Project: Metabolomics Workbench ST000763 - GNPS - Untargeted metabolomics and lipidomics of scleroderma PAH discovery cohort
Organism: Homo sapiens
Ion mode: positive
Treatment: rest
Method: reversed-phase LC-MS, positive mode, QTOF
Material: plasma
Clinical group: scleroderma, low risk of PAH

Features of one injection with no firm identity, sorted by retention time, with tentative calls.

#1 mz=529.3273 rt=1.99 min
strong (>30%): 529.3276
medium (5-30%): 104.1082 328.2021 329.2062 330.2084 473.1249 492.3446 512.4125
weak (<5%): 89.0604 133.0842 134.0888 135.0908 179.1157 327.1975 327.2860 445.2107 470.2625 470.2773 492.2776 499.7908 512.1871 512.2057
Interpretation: Tentative composition C26H51NaO7P+. Another ion of the same compound would help confirm this.

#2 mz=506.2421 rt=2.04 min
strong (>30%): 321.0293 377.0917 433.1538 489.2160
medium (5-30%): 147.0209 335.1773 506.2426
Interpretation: Likely formula C23H38O7P2 ([M+NH4]+, ion C23H42NO7P2+).
Possible structures for C23H38O7P2 [M+NH4]+ (probability): CC(C)(C)c1cc(C(C)(C)C)c(OP2OCC3(CO2)COP(=O)(O)OC3)c(C(C)(C)C)c1 (in silico), p=0.18; other, p=0.82

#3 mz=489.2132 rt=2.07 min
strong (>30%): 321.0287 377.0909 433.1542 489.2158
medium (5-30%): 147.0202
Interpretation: Tentative composition C23H39O7P2+. Another ion of the same compound would help confirm this.

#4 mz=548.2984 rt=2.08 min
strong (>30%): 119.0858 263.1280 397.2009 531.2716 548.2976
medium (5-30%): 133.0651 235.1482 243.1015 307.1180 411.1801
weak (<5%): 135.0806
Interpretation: Likely formula C33H38O6 ([M+NH4]+, ion C33H42NO6+).

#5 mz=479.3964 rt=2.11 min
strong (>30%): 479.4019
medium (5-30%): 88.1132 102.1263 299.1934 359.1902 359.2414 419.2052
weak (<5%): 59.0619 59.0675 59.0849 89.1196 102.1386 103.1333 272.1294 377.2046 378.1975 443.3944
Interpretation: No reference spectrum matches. No formula scored well. Small ions: 88.1132 C5H14N+, 59.0849 C4H11+.

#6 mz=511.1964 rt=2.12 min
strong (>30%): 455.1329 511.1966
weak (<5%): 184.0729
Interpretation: Tentative composition C23H38NaO7P2+. Another ion of the same compound would help confirm this.

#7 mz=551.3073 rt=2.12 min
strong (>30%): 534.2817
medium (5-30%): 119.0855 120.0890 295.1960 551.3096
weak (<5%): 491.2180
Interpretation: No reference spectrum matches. Ranked ion formulas (unconfirmed): C33H41F2N2O3+ (78% of fragment height). Losses from the precursor: NH3 to 534.2817. Small ions: 119.0855 C9H11+.

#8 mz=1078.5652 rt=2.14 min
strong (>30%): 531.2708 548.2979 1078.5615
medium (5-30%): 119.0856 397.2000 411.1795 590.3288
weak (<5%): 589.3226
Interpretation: Tentative composition C66H80NO12+. Another ion of the same compound would help confirm this. Some main peaks are unassigned, so the spectrum may be mixed.

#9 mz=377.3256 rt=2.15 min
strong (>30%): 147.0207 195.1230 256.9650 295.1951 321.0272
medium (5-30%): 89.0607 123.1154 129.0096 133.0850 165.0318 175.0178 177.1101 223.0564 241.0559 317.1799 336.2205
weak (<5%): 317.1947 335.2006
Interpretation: Tentatively 2-[2-[2-(2-tridecoxyethoxy)ethoxy]ethoxy]ethanol, CCCCCCCCCCCCCOCCOCCOCCOCCO or a related isomer (C21H44O5, [M+H]+).

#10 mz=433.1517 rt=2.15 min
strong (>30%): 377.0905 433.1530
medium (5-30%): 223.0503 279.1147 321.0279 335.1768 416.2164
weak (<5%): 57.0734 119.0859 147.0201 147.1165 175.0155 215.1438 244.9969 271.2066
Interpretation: Tentative composition C24H27NaO4P+. Another ion of the same compound would help confirm this.

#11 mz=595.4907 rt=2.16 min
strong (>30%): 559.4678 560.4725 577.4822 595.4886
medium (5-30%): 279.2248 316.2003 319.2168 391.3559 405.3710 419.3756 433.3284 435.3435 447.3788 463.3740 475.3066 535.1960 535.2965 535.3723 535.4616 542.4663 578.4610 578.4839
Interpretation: The ion is C36H67O6+. A better scan would help confirm this.

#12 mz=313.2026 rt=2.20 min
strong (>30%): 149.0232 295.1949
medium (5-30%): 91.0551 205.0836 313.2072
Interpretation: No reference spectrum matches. No formula scored well. Losses from the precursor: H2O to 295.1949. Small ions: 91.0551 C7H7+. Possible markers: 91.0551 (benzyl or tropylium).

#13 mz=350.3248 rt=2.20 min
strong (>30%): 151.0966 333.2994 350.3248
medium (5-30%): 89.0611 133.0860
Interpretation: Tentatively 2-[2-(2-tridecoxyethoxy)ethoxy]ethanol, CCCCCCCCCCCCCOCCOCCOCCO or a related isomer (C19H40O4, [M+NH4]+).
Possible structures for C19H40O4 [M+NH4]+ (probability): 2-[2-(2-tridecoxyethoxy)ethoxy]ethanol, CCCCCCCCCCCCCOCCOCCOCCO, p=0.51; other, p=0.49

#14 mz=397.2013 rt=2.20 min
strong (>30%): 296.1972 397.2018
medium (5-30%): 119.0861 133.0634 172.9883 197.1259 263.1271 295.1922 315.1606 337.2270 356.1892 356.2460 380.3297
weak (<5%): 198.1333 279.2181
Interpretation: Tentative composition C24H29O5+. A better scan would help confirm this.

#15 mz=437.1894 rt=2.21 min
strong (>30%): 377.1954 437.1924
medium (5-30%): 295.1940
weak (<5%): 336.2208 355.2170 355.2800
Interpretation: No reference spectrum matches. Ranked ion formulas (unconfirmed): C25H29N2O3S+ (72% of fragment height).

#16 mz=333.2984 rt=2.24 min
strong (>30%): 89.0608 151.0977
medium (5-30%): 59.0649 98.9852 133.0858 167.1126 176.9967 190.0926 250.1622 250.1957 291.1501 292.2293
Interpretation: Tentative composition C19H41O4+.
Possible structures for C19H40O4 [M+H]+ (probability): 2-[2-(2-tridecoxyethoxy)ethoxy]ethanol, CCCCCCCCCCCCCOCCOCCOCCO, p=0.30; 2-[2-(2-tridecan-2-yloxyethoxy)ethoxy]ethanol, CCCCCCCCCCCC(C)OCCOCCOCCO, p=0.06; 2-[2-[2-(11-methyldodecoxy)ethoxy]ethoxy]ethanol, CC(C)CCCCCCCCCCOCCOCCOCCO, p=0.06; 2-[2-(2-tridecan-6-yloxyethoxy)ethoxy]ethanol, CCCCCCCC(CCCCC)OCCOCCOCCO, p=0.04; other, p=0.54

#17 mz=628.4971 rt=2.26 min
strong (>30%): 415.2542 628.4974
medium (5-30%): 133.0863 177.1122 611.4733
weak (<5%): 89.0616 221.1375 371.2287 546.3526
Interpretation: Likely formula C32H66O10 ([M+NH4]+, ion C32H70NO10+). Likely class: Organooxygen compounds.
Possible structures for C32H66O10 [M+NH4]+ (probability): CCCCCCCCCCCCCCOCCOCCOCCOCCOCCOCCOCCOCCOCCO, p=0.44; CCCCCCCCCCCCC(C)OCCOCCOCCOCCOCCOCCOCCOCCOCCO (in silico), p=0.03; other, p=0.53

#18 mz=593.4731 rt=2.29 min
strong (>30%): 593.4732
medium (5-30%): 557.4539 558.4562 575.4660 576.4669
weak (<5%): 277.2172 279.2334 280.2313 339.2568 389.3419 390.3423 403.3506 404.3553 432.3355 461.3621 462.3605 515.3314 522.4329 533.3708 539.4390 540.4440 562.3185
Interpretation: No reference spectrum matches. No formula scored well. Losses from the precursor: H2O to 575.4660, 2 H2O to 557.4539.

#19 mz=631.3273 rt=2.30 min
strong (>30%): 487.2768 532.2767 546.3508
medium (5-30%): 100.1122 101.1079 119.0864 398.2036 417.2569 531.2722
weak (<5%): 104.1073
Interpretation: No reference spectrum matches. No formula scored well. Small ions: 119.0864 C9H11+, 101.1079 C5H13N2+, 100.1122 C6H14N+.

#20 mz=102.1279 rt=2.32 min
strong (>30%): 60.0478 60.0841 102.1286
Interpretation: Tentative composition C6H16N+.

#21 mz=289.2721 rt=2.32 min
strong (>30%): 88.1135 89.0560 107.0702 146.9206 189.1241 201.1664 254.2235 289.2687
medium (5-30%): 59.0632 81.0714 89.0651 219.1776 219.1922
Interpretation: Tentative composition C17H37O3+. A better scan would help confirm this.

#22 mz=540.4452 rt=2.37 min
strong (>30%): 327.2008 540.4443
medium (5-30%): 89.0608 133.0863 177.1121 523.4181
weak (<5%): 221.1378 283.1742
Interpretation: Likely formula C28H58O8 ([M+NH4]+, ion C28H62NO8+).
Possible structures for C28H58O8 [M+NH4]+ (probability): CCCCCCCCCCCCCCOCCOCCOCCOCCOCCOCCOCCO, p=0.26; CCCCCCCCCCCCC(C)OCCOCCOCCOCCOCCOCCOCCO (in silico), p=0.06; other, p=0.68
